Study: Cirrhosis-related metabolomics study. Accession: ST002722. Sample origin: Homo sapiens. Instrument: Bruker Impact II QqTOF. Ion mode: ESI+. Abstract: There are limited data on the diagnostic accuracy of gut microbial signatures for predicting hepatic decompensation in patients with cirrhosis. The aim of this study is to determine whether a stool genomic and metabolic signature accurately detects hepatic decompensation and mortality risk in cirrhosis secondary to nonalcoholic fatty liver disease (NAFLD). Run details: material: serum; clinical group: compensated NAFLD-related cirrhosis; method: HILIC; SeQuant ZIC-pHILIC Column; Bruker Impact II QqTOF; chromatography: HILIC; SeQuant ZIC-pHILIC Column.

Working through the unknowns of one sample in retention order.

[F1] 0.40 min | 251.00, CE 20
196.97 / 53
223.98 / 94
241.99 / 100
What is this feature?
Reads as inorganic or metal-containing ion. This scan alone may not settle the call. Confidence 0.76.

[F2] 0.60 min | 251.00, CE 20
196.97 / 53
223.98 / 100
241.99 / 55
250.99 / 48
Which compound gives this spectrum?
Reads as inorganic or metal-containing ion. This scan alone may not settle the call. Confidence 0.74.

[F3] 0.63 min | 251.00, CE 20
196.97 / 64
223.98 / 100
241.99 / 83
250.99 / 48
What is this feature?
Reads as inorganic or metal-containing ion. This scan alone may not settle the call. Confidence 0.78.

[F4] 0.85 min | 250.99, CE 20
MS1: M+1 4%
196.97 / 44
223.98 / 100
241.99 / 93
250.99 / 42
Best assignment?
Reads as inorganic or metal-containing ion. This scan alone may not settle the call. Confidence 0.78.

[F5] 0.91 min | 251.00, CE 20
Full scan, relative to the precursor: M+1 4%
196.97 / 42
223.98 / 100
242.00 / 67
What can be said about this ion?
Reads as inorganic or metal-containing ion. This scan alone may not settle the call. Confidence 0.78.

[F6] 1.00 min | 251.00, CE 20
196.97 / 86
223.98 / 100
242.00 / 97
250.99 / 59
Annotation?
Reads as inorganic or metal-containing ion. This scan alone may not settle the call. Confidence 0.78.

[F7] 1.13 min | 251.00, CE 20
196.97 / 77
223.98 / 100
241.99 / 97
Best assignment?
Reads as inorganic or metal-containing ion. This scan alone may not settle the call. Confidence 0.78.

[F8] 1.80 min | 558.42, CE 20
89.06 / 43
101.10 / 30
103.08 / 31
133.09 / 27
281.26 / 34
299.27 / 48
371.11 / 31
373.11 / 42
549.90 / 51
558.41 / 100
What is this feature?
Reads as multiply charged ion. This ion alone may not settle the call. Confidence 0.90. The spectrum may be mixed.

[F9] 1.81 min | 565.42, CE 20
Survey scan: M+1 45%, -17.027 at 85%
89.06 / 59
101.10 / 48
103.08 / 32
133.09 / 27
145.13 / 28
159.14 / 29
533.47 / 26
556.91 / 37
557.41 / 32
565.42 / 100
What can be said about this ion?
Reads as multiply charged ion. This ion alone may not settle the call. Confidence 0.90.

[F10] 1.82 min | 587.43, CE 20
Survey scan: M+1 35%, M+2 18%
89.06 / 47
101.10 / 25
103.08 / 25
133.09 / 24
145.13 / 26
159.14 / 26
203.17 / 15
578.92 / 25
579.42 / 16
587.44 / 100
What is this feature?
Reads as multiply charged ion. This ion alone may not settle the call. Confidence 0.90.

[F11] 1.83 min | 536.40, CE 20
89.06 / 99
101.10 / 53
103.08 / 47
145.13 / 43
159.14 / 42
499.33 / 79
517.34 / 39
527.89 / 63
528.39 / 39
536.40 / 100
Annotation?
Reads as multiply charged ion. This ion alone may not settle the call. Confidence 0.90.

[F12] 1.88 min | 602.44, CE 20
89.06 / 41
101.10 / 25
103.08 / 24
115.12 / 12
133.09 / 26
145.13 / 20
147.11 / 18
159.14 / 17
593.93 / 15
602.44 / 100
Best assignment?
Reads as multiply charged ion. This ion alone may not settle the call. Confidence 0.90. The spectrum may be mixed.

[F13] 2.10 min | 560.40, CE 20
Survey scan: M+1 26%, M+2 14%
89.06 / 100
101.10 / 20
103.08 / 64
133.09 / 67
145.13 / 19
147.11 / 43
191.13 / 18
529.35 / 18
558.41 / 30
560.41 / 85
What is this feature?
Ion formula C26H58NO11+; adduct and structure open. This scan alone may not settle the call.

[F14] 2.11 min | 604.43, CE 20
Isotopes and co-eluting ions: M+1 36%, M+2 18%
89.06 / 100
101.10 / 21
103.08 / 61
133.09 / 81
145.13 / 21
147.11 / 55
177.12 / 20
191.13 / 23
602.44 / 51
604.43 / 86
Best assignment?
Ion formula C28H62NO12+; adduct and structure open. This scan alone may not settle the call.

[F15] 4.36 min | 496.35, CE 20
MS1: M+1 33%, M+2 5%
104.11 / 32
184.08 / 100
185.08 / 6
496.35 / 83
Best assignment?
Tentative composition C24H50NO9+. This spectrum alone may not be enough to confirm it.

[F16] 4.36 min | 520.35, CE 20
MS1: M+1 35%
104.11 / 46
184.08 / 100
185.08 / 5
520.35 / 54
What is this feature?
Tentative composition C26H50NO9+. This spectrum alone may not be enough to confirm it.

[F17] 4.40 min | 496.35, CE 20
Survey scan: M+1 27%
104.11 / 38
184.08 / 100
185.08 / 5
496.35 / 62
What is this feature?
Tentative composition C24H50NO9+. This spectrum alone may not be enough to confirm it.

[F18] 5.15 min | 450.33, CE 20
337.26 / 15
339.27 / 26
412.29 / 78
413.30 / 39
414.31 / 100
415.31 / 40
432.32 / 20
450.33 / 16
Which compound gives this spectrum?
Ion formula C26H44NO5+; adduct and structure open. This scan alone may not settle the call.

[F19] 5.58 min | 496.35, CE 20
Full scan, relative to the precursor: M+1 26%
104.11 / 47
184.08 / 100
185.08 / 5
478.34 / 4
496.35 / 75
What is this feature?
Tentative composition C24H50NO9+. This spectrum alone may not be enough to confirm it.

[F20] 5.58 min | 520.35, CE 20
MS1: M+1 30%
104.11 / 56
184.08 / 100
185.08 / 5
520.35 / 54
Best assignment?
Tentative composition C26H50NO9+. This spectrum alone may not be enough to confirm it. Confidence 0.60.

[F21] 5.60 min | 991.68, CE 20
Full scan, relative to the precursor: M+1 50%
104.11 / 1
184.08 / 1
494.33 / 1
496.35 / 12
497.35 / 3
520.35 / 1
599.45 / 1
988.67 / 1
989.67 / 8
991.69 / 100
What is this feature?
Ion formula C48H101N2O14P2+; adduct and structure open. This scan alone may not settle the call. Confidence 0.96.

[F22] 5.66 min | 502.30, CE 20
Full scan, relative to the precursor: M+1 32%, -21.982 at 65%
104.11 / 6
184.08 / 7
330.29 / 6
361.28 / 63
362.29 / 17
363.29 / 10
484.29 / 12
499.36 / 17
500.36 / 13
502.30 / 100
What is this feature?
Tentative composition C25H44NO9+. This spectrum alone may not be enough to confirm it. Confidence 0.66.

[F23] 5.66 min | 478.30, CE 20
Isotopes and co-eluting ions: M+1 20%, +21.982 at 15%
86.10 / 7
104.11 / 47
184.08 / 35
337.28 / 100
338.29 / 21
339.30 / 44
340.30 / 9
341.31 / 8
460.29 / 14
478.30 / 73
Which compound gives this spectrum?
Tentative composition C27H44NO4S+. This spectrum alone may not be enough to confirm it. Confidence 0.62.

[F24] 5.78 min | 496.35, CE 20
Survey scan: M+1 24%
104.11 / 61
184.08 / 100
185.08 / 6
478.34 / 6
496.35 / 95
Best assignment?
Tentative composition C24H50NO9+. This spectrum alone may not be enough to confirm it.

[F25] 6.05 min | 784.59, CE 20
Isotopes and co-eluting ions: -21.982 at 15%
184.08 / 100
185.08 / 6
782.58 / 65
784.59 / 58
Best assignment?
Tentative composition C44H83NO8P+. This scan alone may not settle the call.

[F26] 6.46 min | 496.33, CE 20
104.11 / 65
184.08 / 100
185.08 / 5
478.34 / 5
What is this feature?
Tentative composition C24H51NO7P+. This scan alone may not settle the call.

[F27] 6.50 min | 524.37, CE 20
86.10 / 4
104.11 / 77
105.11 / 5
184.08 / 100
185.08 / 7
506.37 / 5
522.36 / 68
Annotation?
Ion formula C26H55NO7P+; adduct and structure open. This scan alone may not settle the call.

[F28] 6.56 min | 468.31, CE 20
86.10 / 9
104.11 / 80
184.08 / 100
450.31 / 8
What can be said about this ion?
Ion formula C22H47NO7P+; adduct and structure open. This scan alone may not settle the call.

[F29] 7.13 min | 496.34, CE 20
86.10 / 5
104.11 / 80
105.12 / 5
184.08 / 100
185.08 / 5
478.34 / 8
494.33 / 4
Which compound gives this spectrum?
Ion formula C24H51NO7P+; adduct and structure open. This scan alone may not settle the call.

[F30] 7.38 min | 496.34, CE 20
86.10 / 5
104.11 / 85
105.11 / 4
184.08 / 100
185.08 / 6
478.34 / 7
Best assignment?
Tentative composition C24H51NO7P+. This scan alone may not settle the call.
